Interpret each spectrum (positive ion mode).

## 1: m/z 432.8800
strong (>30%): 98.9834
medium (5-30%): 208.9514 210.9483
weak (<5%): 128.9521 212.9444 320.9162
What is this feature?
Likely inorganic or metal-containing ion. tR 225 s.

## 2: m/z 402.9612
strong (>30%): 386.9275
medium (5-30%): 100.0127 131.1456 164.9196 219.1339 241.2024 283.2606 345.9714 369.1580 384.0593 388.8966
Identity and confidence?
Likely inorganic or metal-containing ion. tR 299 s.

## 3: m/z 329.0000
strong (>30%): 98.9835 [C2H4KO2+]
medium (5-30%): 96.9945 [CH5O3S+] 149.0621 [C6H13O2S+] 151.0718 174.9907 268.9763 269.9761 [C9H11KO3S2+•] 310.0384 311.0403
weak (<5%): 97.1003 175.0787 176.9874 293.0127 311.2314
Best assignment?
Tentative composition C10H14KN2O4S2+. tR 289 s.
Possible structures for C10H14N2O4S2 [M+K]+ (probability): sultiame, NS(=O)(=O)c1ccc(N2CCCCS2(=O)=O)cc1: 0.43 | not listed: 0.57

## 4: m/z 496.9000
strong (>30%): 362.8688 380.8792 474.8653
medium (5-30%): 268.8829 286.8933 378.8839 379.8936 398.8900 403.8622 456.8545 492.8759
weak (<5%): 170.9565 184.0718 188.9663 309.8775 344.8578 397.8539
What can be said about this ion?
Likely inorganic or metal-containing ion. tR 322 s.

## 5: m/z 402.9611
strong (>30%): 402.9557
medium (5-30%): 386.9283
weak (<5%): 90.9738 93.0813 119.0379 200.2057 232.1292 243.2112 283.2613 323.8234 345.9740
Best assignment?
Likely inorganic or metal-containing ion. tR 239 s.

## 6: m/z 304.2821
strong (>30%): 256.2613 [C16H34NO+] 304.2819 [precursor]
medium (5-30%): 122.0802 [C4H12NO3+]
weak (<5%): 104.0696 118.0854 [C5H12NO2+] 164.9189 232.0360 242.2450 286.2718 [C17H36NO2+]
Identity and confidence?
[M+H]+ of C17H37NO3; a weak lead is N,N-bis(2-hydroxyethyl)tridecan-1-amine oxide, CCCCCCCCCCCCC[N+]([O-])(CCO)CCO or something close to it. tR 278 s.
Possible structures for C17H37NO3 [M+H]+ (probability): N,N-bis(2-hydroxyethyl)tridecan-1-amine oxide, CCCCCCCCCCCCC[N+]([O-])(CCO)CCO: 0.39 | not listed: 0.61

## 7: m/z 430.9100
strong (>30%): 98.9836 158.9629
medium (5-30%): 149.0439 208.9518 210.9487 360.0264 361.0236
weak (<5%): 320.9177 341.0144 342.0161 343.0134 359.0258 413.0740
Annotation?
Likely metal adduct ion. tR 223 s.

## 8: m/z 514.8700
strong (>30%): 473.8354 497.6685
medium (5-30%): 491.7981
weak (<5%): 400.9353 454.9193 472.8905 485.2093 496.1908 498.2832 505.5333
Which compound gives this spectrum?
Likely inorganic or metal-containing ion. tR 349 s.

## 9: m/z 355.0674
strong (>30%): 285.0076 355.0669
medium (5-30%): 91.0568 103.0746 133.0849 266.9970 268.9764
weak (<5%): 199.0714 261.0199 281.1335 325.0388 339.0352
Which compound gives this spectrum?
Likely siloxane background ion. tR 260 s.

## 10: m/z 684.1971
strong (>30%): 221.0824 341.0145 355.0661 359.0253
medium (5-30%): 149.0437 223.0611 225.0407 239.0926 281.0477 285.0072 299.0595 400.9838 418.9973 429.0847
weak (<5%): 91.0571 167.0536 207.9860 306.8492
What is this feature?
Likely siloxane background ion. tR 277 s.

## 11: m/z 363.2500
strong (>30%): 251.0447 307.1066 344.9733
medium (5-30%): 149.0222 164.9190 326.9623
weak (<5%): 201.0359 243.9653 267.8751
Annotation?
Tentative composition C22H35O4+. Much of the strong signal is not assigned to this ion. tR 301 s.

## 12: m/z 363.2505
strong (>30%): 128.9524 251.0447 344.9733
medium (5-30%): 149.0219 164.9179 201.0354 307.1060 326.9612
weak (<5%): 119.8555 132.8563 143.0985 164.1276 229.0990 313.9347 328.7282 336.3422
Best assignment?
Tentative composition C22H35O4+. Much of the strong signal is not assigned to this ion. tR 227 s.

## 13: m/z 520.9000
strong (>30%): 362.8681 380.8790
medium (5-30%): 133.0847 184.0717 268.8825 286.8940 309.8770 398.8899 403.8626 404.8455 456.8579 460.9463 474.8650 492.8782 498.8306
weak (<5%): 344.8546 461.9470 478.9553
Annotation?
Likely inorganic or metal-containing ion. tR 346 s.

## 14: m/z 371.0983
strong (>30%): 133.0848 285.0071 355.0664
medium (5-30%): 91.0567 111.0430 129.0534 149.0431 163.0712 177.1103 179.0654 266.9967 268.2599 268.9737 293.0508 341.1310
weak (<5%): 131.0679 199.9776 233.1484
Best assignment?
Likely siloxane background ion. tR 272 s.

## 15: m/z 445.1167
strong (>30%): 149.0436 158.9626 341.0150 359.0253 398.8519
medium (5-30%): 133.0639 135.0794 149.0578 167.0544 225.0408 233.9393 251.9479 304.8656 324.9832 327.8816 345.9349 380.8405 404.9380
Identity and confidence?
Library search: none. No confident formula. Fragments with one fitting formula: 149.0436 C5H9O5+, 135.0794 C9H11O+. tR 336 s.

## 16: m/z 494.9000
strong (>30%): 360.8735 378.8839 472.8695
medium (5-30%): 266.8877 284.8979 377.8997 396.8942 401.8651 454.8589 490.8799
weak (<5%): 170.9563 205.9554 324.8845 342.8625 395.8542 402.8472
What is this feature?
Likely inorganic or metal-containing ion. tR 317 s.

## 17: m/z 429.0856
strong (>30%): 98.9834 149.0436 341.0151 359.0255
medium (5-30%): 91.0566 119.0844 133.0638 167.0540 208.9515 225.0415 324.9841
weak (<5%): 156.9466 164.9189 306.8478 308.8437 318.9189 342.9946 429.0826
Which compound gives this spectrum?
Likely siloxane background ion. tR 298 s.

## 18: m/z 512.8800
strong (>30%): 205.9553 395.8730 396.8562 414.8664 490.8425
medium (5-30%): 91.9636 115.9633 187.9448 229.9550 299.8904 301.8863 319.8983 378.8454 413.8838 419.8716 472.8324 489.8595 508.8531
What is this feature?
Likely inorganic or metal-containing ion. tR 321 s.

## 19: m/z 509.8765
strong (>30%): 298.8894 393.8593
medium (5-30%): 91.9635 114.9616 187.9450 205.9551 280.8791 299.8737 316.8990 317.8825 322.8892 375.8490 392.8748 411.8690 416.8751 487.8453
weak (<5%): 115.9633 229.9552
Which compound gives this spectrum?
Likely inorganic or metal-containing ion. tR 338 s.

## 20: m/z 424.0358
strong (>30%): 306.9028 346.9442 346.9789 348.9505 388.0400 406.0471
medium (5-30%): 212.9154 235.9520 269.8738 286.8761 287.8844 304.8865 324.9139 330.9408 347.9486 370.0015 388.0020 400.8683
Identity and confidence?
Likely inorganic or metal-containing ion. tR 315 s.

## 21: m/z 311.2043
strong (>30%): 133.0849 [C6H13O3+]
medium (5-30%): 103.0745 [C5H11O2+] 147.1005 [C7H15O3+] 177.1106 [C8H17O4+] 191.1262 [C9H19O4+]
weak (<5%): 101.0590 131.0691 151.0952 [C6H15O4+] 195.1210 [C8H19O5+] 209.1375 253.1628
Best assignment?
Ion C14H31O7+, likely [M+H]+ of C14H30O7; structure open. Likely class: Organooxygen compounds. tR 259 s.
Possible structures for C14H30O7 [M+H]+ (probability): COCCOCCOCCOCCOCCOCCOC: 0.24 | OCCCOCCOCCOCCOCCOCCCO: 0.06 | CC(O)COC(C)COCCOCCOCCOCCO (in silico): 0.03 | CC(O)COCCOCCOCCOCCOCC(C)O (in silico): 0.03 | not listed: 0.64

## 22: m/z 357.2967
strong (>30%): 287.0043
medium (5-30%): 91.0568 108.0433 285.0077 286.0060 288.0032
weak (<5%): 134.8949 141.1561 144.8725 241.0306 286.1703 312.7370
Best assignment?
Tentative composition C21H41O4+. Much of the strong signal is not assigned to this ion. tR 294 s.

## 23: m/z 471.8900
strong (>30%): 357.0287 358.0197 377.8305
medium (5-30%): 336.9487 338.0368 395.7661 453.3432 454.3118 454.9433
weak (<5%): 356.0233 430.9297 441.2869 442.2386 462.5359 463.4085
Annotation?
Likely inorganic or metal-containing ion. A better scan would help confirm this. tR 332 s.

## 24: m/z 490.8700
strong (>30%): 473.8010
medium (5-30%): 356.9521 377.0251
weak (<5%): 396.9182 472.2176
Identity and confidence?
Likely inorganic or metal-containing ion. A better scan would help confirm this. tR 329 s.

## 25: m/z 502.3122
strong (>30%): 119.0851 [C9H11+] 121.0271 [C7H5O2+] 133.0847 164.9189 361.2715 [C23H37O3+] 409.1076
medium (5-30%): 93.0653 257.8467 269.8210 273.8674 273.8828 309.3398 395.0699 396.6510
Identity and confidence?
Tentative composition C29H44NO6+. tR 275 s.

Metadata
Organism: Homo sapiens
MS platform: LTQ Orbitrap Velos
Preparation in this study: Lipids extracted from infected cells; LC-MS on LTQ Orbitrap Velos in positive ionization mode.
Treatment: icSARS-CoV infection
Time: 24 h post-infection
Dose: MOI 5
Strain: 2B4
Material: cells
Method: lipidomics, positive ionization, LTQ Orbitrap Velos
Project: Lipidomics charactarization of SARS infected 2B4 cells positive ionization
Tags: proteomics
